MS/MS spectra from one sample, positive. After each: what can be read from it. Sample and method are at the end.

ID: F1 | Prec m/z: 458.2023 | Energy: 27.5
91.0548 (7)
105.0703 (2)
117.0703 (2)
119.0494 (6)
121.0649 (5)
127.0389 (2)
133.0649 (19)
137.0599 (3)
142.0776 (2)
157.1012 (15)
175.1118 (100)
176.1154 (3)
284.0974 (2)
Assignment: C21H32NO10+; most likely C21H28O10 as [M+NH4]+. No structure assigned.
Fragment ions: m/z 91.0548 C7H7+ | m/z 119.0494 C8H7O+ | m/z 121.0649 C8H9O+ | m/z 133.0649 C9H9O+ | m/z 157.1012 C12H13+ | m/z 175.1118 C12H15O+

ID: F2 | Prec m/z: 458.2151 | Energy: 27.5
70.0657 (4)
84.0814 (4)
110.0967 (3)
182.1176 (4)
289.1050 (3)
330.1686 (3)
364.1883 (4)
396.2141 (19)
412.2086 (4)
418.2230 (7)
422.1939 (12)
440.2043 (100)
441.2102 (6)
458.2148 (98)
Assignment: Best ion formula, uncertain: C23H33NNaO7+.
Fragment ions: m/z 84.0814 C5H10N+ | m/z 182.1176 C10H16NO2+ | m/z 396.2141 C22H31NNaO4+ (CH2O3 lost) | m/z 412.2086 C22H31NNaO5+ (CH2O2 lost) | m/z 418.2230 C23H32NO6+ (HNaO lost) | m/z 440.2043 C23H31NNaO6+ (H2O lost) | m/z 458.2148 C23H33NNaO7+ (precursor)

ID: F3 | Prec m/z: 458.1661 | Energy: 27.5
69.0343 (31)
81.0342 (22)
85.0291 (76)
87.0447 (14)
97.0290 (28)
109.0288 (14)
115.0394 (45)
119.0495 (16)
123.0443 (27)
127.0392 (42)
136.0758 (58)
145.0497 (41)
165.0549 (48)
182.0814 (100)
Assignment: C20H28NO11+; most likely C20H27NO11 as [M+H]+. No structure assigned.
Fragment ions: m/z 69.0343 C4H5O+ | m/z 81.0342 C5H5O+ | m/z 85.0291 C4H5O2+ | m/z 87.0447 C4H7O2+ | m/z 97.0290 C5H5O2+ | m/z 109.0288 C6H5O2+ | m/z 115.0394 C5H7O3+ | m/z 119.0495 C8H7O+ | m/z 123.0443 C7H7O2+ | m/z 127.0392 C6H7O3+ | m/z 136.0758 C8H10NO+ | m/z 145.0497 C6H9O4+ | m/z 165.0549 C9H9O3+ | m/z 182.0814 C9H12NO3+

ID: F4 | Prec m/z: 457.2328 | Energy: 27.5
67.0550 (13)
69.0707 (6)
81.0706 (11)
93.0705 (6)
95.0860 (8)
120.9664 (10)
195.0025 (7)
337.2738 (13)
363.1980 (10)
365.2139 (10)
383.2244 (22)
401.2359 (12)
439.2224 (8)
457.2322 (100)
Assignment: Ion formula C21H39NaO7P+; adduct and structure open.

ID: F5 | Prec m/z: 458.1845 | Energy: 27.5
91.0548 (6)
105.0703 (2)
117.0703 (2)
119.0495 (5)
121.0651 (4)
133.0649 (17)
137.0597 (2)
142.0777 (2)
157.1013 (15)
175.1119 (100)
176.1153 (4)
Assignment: Small ions: 157.1013 C12H13+, 91.0548 C7H7+. Formula candidates: C21H32NO8S+ 0.46.

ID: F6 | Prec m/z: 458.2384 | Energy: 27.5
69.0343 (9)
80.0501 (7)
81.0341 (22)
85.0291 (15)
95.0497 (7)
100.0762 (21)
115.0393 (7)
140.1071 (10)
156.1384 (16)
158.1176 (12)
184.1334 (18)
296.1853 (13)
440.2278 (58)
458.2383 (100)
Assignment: Best ion formula, uncertain: C22H36NO9+.
Fragment ions: m/z 69.0343 C4H5O+ | m/z 80.0501 C5H6N+ | m/z 81.0341 C5H5O+ | m/z 85.0291 C4H5O2+ | m/z 95.0497 C6H7O+ | m/z 100.0762 C5H10NO+ | m/z 115.0393 C5H7O3+ | m/z 140.1071 C8H14NO+ | m/z 156.1384 C9H18NO+ | m/z 158.1176 C8H16NO2+ | m/z 184.1334 C10H18NO2+ | m/z 296.1853 C16H26NO4+ | m/z 440.2278 C22H34NO8+ (H2O lost) | m/z 458.2383 C22H36NO9+ (precursor)

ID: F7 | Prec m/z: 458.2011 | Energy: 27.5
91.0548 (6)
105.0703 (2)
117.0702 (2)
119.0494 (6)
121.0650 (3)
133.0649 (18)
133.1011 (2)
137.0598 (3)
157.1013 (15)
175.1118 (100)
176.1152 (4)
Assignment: C21H32NO10+; most likely C21H28O10 as [M+NH4]+. No structure assigned.
Fragment ions: m/z 91.0548 C7H7+ | m/z 119.0494 C8H7O+ | m/z 133.0649 C9H9O+ | m/z 157.1013 C12H13+ | m/z 175.1118 C12H15O+

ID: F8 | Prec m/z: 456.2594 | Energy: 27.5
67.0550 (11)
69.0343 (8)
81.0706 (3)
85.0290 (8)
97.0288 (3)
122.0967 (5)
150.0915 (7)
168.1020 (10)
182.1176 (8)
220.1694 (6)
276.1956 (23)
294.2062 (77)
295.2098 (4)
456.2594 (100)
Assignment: C23H38NO8+; most likely C23H37NO8 as [M+H]+. No structure assigned.
Fragment ions: m/z 67.0550 C5H7+ | m/z 69.0343 C4H5O+ | m/z 81.0706 C6H9+ | m/z 85.0290 C4H5O2+ | m/z 97.0288 C5H5O2+ | m/z 122.0967 C8H12N+ | m/z 150.0915 C9H12NO+ | m/z 168.1020 C9H14NO2+ | m/z 182.1176 C10H16NO2+ | m/z 220.1694 C14H22NO+ | m/z 276.1956 C17H26NO2+ | m/z 294.2062 C17H28NO3+ | m/z 456.2594 C23H38NO8+ (precursor)

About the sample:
Study organism: Stemona japonica
MS platform: Q Exactive
Title: Reference metabolome of Stemona japonica, several tissues, redundant spectra removed
